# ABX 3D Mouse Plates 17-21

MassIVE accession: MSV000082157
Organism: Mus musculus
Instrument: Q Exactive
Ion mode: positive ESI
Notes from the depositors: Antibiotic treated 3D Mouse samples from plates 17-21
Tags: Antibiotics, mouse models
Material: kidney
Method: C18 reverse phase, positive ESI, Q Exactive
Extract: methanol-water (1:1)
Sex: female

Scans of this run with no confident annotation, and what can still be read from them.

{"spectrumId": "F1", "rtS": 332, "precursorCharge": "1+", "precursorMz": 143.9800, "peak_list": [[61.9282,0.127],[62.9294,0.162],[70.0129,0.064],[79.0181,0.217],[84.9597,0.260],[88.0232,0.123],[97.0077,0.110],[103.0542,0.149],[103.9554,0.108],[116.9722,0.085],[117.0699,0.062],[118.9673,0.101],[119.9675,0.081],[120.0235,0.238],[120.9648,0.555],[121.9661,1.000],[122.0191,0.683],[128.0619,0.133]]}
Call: Likely inorganic or metal-containing ion.

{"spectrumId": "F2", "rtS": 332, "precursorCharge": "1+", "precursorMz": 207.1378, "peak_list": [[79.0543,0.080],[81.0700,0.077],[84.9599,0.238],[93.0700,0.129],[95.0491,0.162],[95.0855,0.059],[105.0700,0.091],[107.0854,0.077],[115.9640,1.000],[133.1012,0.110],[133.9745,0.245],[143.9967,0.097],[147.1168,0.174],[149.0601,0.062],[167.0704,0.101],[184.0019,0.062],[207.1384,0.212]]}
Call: Best ion formula, uncertain: C13H19O2+. Much of the strong signal is not assigned to this ion.

{"spectrumId": "F3", "rtS": 333, "precursorCharge": "1+", "precursorMz": 353.2686, "peak_list": [[67.0545,0.638,"C5H7+"],[79.0544,0.285,"C6H7+"],[81.0700,0.845,"C6H9+"],[93.0698,0.543,"C7H9+"],[95.0855,0.814,"C7H11+"],[107.0854,0.455,"C8H11+"],[109.1011,0.435,"C8H13+"],[121.1011,0.472,"C9H13+"],[123.1167,0.233,"C9H15+"],[131.0854,0.279,"C10H11+"],[135.1167,0.428,"C10H15+"],[149.1324,0.375,"C11H17+"],[159.1169,0.243,"C12H15+"],[163.1481,0.329,"C12H19+"],[173.1323,0.270,"C13H17+"],[243.2105,0.403,"C18H27+"],[261.2209,1.000,"C18H29O+ loss of C3H8O3"],[294.2422,0.323]]}
Call: Tentatively the lipid MG 18:3 (C21H36O4, [M+H]+).

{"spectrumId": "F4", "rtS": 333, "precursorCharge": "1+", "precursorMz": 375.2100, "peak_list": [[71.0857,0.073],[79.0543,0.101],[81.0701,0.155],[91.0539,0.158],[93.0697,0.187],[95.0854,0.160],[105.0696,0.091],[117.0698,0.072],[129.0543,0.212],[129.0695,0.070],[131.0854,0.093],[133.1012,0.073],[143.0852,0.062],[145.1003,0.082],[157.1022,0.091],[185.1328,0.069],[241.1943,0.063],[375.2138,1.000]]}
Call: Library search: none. No confident formula. Low-mass fragments fit 143.0852 C11H11+, 133.1012 C10H13+, 131.0854 C10H11+, 129.0695 C10H9+, 129.0543 C6H9O3+, 117.0698 C9H9+, 105.0696 C8H9+, 95.0854 C7H11+, 93.0697 C7H9+, 91.0539 C7H7+, 81.0701 C6H9+, 79.0543 C6H7+, 71.0857 C5H11+.

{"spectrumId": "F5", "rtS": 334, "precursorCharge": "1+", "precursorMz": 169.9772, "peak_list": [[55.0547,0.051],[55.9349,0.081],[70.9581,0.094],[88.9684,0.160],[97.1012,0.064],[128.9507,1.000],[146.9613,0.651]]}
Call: Likely inorganic or metal-containing ion.

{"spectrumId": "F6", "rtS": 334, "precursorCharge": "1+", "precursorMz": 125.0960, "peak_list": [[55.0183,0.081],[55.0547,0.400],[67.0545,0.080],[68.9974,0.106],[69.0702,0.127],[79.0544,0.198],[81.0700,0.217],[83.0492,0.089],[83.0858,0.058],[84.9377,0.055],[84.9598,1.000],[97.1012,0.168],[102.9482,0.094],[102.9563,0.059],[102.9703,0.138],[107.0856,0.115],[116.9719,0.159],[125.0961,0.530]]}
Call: Composition C8H13O+; not identified further.

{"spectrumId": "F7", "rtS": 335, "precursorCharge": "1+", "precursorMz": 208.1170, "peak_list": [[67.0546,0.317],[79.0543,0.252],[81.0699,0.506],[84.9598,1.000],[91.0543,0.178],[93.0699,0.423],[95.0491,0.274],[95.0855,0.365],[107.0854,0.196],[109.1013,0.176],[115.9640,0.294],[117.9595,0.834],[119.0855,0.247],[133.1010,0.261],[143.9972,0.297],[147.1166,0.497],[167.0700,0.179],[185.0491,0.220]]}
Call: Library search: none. No confident formula. Low-mass fragments fit 147.1166 C11H15+, 133.1010 C10H13+, 119.0855 C9H11+, 109.1013 C8H13+, 107.0854 C8H11+, 95.0855 C7H11+, 93.0699 C7H9+, 91.0543 C7H7+, 81.0699 C6H9+, 79.0543 C6H7+, 67.0546 C5H7+.

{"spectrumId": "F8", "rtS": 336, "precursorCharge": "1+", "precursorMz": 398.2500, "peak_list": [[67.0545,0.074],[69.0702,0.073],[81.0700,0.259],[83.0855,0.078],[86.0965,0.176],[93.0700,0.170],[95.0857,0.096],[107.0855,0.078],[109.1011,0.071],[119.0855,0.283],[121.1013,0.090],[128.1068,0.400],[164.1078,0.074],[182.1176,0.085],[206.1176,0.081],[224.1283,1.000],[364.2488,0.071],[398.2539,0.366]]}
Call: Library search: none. No confident formula. Low-mass fragments fit 128.1068 C7H14NO+, 121.1013 C9H13+, 119.0855 C9H11+, 109.1011 C8H13+, 107.0855 C8H11+, 95.0857 C7H11+, 93.0700 C7H9+, 86.0965 C5H12N+, 83.0855 C6H11+, 81.0700 C6H9+, 69.0702 C5H9+, 67.0545 C5H7+.

{"spectrumId": "F9", "rtS": 337, "precursorCharge": "1+", "precursorMz": 309.2420, "peak_list": [[67.0546,0.532,"C5H7+"],[69.0703,0.369,"C5H9+"],[71.0857,0.330,"C5H11+"],[79.0543,0.331,"C6H7+"],[81.0700,1.000,"C6H9+"],[93.0699,0.453,"C7H9+"],[95.0856,0.783,"C7H11+"],[99.0808,0.290,"C6H11O+"],[107.0857,0.374,"C8H11+"],[109.0646,0.485,"C7H9O+"],[109.1010,0.325,"C8H13+"],[121.1013,0.362,"C9H13+"],[133.1011,0.319,"C10H13+"],[135.1166,0.402,"C10H15+"],[151.1117,0.323,"C10H15O+"],[245.0467,0.923],[277.2155,0.828,"C18H29O2+ loss of CH4O"],[309.2430,0.309,"precursor"]]}
Call: Best ion formula, uncertain: C19H33O3+.

{"spectrumId": "F10", "rtS": 337, "precursorCharge": "1+", "precursorMz": 267.1584, "peak_list": [[55.0546,0.100,"C4H7+"],[57.0339,0.250,"C3H5O+"],[67.0546,0.118,"C5H7+"],[79.0543,0.121,"C6H7+"],[81.0336,1.000,"C5H5O+"],[81.0701,0.179,"C6H9+"],[83.0857,0.284,"C6H11+"],[91.0543,0.172,"C7H7+"],[93.0700,0.110,"C7H9+"],[95.0491,0.332,"C6H7O+"],[105.0701,0.143,"C8H9+"],[119.0856,0.224,"C9H11+"],[147.1168,0.219,"C11H15+"],[157.1014,0.195,"C12H13+"],[175.1114,0.144,"C12H15O+ loss of C3H8O3"],[193.1219,0.242,"C12H17O2+ loss of C3H6O2"],[245.0469,0.270],[267.1585,0.590,"precursor"]]}
Call: Ion C15H23O4+, likely [M+H]+ of C15H22O4; structure open.
Ranked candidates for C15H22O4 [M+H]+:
- O=C(CCCCCCCc1ccco1)OCC1CO1 (in silico): 14%
- something else: 86%

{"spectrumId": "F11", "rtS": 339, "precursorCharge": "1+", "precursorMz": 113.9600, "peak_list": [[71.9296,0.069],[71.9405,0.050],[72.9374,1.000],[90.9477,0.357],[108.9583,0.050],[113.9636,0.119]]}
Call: Likely inorganic or metal-containing ion.

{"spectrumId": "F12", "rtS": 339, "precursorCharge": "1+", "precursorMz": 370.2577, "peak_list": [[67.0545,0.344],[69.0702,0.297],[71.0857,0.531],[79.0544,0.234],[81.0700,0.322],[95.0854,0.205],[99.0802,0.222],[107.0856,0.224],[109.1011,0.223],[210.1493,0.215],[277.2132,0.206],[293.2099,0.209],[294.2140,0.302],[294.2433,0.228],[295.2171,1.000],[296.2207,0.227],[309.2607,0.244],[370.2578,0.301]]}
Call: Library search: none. No confident formula. Low-mass fragments fit 109.1011 C8H13+, 107.0856 C8H11+, 99.0802 C6H11O+, 95.0854 C7H11+, 81.0700 C6H9+, 79.0544 C6H7+, 71.0857 C5H11+, 69.0702 C5H9+, 67.0545 C5H7+.

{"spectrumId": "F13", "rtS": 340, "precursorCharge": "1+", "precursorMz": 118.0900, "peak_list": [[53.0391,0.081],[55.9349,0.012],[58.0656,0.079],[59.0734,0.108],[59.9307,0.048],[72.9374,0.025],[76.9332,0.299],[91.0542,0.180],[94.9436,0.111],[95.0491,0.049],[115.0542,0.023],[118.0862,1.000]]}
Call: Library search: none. No confident formula.

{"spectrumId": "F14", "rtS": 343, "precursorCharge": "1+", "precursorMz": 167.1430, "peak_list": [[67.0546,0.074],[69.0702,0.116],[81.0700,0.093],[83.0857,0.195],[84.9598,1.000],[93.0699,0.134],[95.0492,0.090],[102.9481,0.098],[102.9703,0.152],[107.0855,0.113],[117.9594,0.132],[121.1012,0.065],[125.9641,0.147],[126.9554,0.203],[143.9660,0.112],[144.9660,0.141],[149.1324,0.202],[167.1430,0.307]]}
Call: Composition C11H19O+; not identified further. Much of the strong signal is not assigned to this ion.

{"spectrumId": "F15", "rtS": 344, "precursorCharge": "1+", "precursorMz": 542.3200, "peak_list": [[86.0966,0.214,"C5H12N+"],[104.1070,0.604,"C5H14NO+"],[124.9995,0.043],[184.0733,1.000]]}
Call: Best ion formula, uncertain: C26H50NNaO7P+. This scan alone may not settle the call.

{"spectrumId": "F16", "rtS": 345, "precursorCharge": "1+", "precursorMz": 454.3306, "peak_list": [[86.0965,0.123,"C5H12N+"],[104.1069,1.000,"C5H14NO+"],[124.9997,0.054,"C2H6O4P+"],[184.0733,0.161,"C5H15NO4P+"],[312.2610,0.045],[454.3290,0.124,"precursor"]]}
Call: Likely the lipid LPC O-14:0 (C22H48NO6P, [M+H]+).

{"spectrumId": "F17", "rtS": 346, "precursorCharge": "1+", "precursorMz": 285.1692, "peak_list": [[57.0340,0.411,"C3H5O+"],[67.0546,0.449,"C5H7+"],[81.0336,1.000,"C5H5O+"],[81.0701,0.488,"C6H9+"],[83.0857,0.675,"C6H11+"],[85.0284,0.725,"C4H5O2+"],[93.0697,0.401,"C7H9+"],[95.0492,0.642,"C6H7O+"],[105.0696,0.451,"C8H9+"],[121.1013,0.482,"C9H13+"],[129.0696,0.979,"C10H9+"],[131.0856,0.606,"C10H11+"],[147.1170,0.658,"C11H15+"],[157.1012,0.884,"C12H13+"],[193.1230,0.835,"C12H17O2+ loss of C3H8O3"],[211.1326,0.822,"C12H19O3+ loss of C3H6O2"],[233.9000,0.399],[261.8958,0.365]]}
Call: Ion C15H25O5+, likely [M+H]+ of C15H24O5; structure open.
Ranked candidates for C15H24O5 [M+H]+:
- O=C(CCCCCCCc1ccco1)OCC(O)CO (in silico): 11%
- CCC=CCC1C(=O)CCC1CC(=O)OCC(O)CO: 10%
- something else: 79%

{"spectrumId": "F18", "rtS": 346, "precursorCharge": "1+", "precursorMz": 417.2600, "peak_list": [[55.0182,0.041,"C3H3O+"],[67.0546,0.068,"C5H7+"],[81.0701,0.099,"C6H9+"],[91.0545,0.059,"C7H7+"],[95.0853,0.058,"C7H11+"],[105.0702,0.056,"C8H9+"],[109.1015,0.063,"C8H13+"],[114.8543,0.048],[119.0856,0.604,"C9H11+"],[120.0888,0.361],[129.0695,0.049,"C10H9+"],[159.1166,0.053,"C12H15+"],[184.0733,0.056],[239.8860,0.052],[383.6779,0.053],[417.2622,1.000,"precursor"]]}
Call: Best ion formula, uncertain: C23H38NaO5+.

{"spectrumId": "F19", "rtS": 347, "precursorCharge": "1+", "precursorMz": 221.1177, "peak_list": [[79.0544,0.377,"C6H7+"],[81.0702,0.473,"C6H9+"],[91.0544,0.367,"C7H7+"],[93.0699,0.576,"C7H9+"],[95.0492,0.517,"C6H7O+"],[105.0700,0.557,"C8H9+"],[107.0856,0.400,"C8H11+"],[109.0284,0.691,"C6H5O2+"],[119.0857,0.641,"C9H11+"],[123.0441,0.404,"C7H7O2+ loss of C6H10O"],[138.9592,0.525],[147.1169,0.923,"C11H15+ loss of C2H2O3"],[151.0386,0.357,"C8H7O3+ loss of C5H10"],[156.9696,1.000],[157.1014,0.579,"C12H13+ loss of CH2O2 + H2O"],[175.1124,0.402,"C12H15O+ loss of CH2O2"],[193.1222,0.443,"C12H17O2+ loss of CO"],[221.1170,0.799,"precursor"]]}
Call: Composition C13H17O3+; not identified further.
Ranked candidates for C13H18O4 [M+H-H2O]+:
- 8-(5-formylfuran-2-yl)octanoic acid, O=Cc1ccc(CCCCCCCC(=O)O)o1: 15%
- Sporothriolide, C=C1C(=O)OC2C(CCCCCC)OC(=O)C12: 8%
- something else: 77%

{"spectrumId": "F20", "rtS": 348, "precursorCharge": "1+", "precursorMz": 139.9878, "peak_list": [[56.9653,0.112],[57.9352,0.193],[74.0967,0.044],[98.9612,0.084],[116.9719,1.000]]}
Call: Likely inorganic or metal-containing ion.

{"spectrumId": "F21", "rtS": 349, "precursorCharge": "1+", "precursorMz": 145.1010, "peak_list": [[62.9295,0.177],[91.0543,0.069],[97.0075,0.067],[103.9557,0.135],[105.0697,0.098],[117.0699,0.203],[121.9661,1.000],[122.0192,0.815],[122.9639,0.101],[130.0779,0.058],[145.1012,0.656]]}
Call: Best ion formula, uncertain: C11H13+. May be an in-source fragment. Much of the strong signal is not assigned to this ion.

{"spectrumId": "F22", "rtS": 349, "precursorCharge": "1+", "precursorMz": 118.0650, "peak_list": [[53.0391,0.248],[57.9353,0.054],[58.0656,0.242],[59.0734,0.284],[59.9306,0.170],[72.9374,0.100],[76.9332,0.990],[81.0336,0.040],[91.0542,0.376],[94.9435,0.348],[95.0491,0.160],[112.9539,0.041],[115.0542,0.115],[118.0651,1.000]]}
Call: Composition C8H8N+; not identified further.

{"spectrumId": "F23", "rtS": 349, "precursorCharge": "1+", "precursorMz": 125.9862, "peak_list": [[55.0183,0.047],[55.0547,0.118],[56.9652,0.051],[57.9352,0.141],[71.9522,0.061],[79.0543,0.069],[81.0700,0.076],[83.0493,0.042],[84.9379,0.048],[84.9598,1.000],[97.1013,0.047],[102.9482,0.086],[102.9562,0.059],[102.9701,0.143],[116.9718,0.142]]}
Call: Likely inorganic or metal-containing ion.

{"spectrumId": "F24", "rtS": 350, "precursorCharge": "1+", "precursorMz": 416.3375, "peak_list": [[79.0547,0.066,"C6H7+"],[102.0649,0.063],[107.0861,0.061,"C8H11+"],[119.0855,1.000,"C9H11+"],[120.0890,0.407],[149.1325,0.063,"C11H17+"],[184.0730,0.104,"C9H12O4+•"]]}
Call: Composition C23H46NO5+; not identified further. Class: Fatty Acyls. This scan alone may not settle the call.

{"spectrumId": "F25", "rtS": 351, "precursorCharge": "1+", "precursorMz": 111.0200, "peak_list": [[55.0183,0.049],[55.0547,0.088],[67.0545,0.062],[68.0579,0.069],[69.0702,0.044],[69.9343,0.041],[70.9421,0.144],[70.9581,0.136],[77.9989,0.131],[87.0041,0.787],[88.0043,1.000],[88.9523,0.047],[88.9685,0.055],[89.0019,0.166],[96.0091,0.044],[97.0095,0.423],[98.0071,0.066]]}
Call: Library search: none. No confident formula.
